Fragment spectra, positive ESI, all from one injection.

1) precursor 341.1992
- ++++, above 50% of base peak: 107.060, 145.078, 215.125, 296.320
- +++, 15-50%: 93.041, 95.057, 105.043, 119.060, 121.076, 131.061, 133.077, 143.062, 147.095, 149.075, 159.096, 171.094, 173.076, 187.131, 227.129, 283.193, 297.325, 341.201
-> Small ions: 119.060 C7H7N2+, 107.060 C6H7N2+. Retention time: 386 s.

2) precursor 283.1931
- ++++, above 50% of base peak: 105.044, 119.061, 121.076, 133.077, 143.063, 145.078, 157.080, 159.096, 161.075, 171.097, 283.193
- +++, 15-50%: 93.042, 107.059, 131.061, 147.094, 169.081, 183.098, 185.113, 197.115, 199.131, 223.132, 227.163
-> Small ions: 119.061 C7H7N2+. Retention time: 389 s.

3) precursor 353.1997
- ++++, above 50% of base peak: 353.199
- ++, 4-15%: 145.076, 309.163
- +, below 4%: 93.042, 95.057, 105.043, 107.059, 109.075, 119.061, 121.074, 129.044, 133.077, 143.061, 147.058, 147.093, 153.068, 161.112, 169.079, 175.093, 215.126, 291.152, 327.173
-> Small ions: 119.061 C7H7N2+. Retention time: 392 s.

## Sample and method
Species: Sarcophyton glaucum
Instrument: maXis
Run details: material: soft coral tissue, dried; method: C18 reverse phase, ESI positive, maXis; latitude and longitude as deposited: 7.08 N, 134.26 E; genotype: clade D; extract: dichloromethane-methanol (1:1)
Data set: Sarcophyton coral samples from Palau
